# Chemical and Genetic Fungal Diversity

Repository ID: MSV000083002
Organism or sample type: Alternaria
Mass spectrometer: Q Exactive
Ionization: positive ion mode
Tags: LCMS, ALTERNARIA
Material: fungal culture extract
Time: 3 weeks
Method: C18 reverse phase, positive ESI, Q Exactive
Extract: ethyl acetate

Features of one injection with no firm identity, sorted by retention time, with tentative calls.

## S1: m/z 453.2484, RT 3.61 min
107.0491 / 27 C7H7O+
136.0617 / 96
139.0736 / 36
151.0723 / 42
207.0998 / 31
209.1171 / 100 C12H17O3+
227.1269 / 79 C12H19O4+
251.1264 / 29 C14H19O4+
269.1380 / 59 C14H21O5+
288.1323 / 29
Call: Composition C24H37O8+; not identified further. This scan alone may not settle the call.

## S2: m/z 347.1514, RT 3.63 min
81.0698 / 35 C6H9+
93.0698 / 33 C7H9+
109.1011 / 31 C8H13+
119.0854 / 45 C9H11+
133.1010 / 32 C10H13+
135.1167 / 33 C10H15+
161.1322 / 100 C12H17+
175.1479 / 48 C13H19+
185.1323 / 32 C14H17+
203.1429 / 33 C14H19O+
Call: Best ion formula, uncertain: C16H27O6S+. This ion alone may not settle the call.

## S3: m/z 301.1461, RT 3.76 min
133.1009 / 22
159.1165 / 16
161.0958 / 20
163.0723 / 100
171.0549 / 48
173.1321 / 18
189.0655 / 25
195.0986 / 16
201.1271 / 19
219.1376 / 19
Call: Small ions: 173.1321 C13H17+, 159.1165 C12H15+, 133.1009 C10H13+. No formula scored well. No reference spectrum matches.

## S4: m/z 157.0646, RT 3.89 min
58.0653 / 8
69.0699 / 7
97.0647 / 7
111.0440 / 3
111.0802 / 4
128.0618 / 6 C10H8+•
129.0697 / 30 C10H9+
139.0751 / 3
142.0775 / 3
157.0645 / 100 C11H9O+ (precursor)
Call: Best ion formula, uncertain: C11H9O+.

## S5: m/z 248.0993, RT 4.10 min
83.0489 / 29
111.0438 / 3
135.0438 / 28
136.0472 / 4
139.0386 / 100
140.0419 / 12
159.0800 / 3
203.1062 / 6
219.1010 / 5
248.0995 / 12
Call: Composition C14H15O4+; not identified further. The selected precursor is its M+1 isotope peak.

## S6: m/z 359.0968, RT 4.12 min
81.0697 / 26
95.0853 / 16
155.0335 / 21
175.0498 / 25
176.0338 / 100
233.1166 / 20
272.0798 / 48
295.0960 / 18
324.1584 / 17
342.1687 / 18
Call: Small ions: 155.0335 C7H7O4+, 95.0853 C7H11+, 81.0697 C6H9+. No formula scored well. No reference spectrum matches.

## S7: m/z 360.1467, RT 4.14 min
81.0698 / 66 C6H9+
109.0282 / 41 C6H5O2+
123.0802 / 36 C8H11O+
155.0335 / 94 C7H7O4+
176.0339 / 100 C9H6NO3+
177.0541 / 33 C10H9O3+
233.1167 / 73 C14H17O3+
251.1272 / 55 C14H19O4+
272.0798 / 49
325.1095 / 37 C16H21O5S+
Call: Best ion formula, uncertain: C16H26NO6S+.

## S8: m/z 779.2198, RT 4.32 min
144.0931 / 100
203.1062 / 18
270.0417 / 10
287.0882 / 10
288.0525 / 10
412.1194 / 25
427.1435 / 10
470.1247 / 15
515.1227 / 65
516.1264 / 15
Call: No formula scored well. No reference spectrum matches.
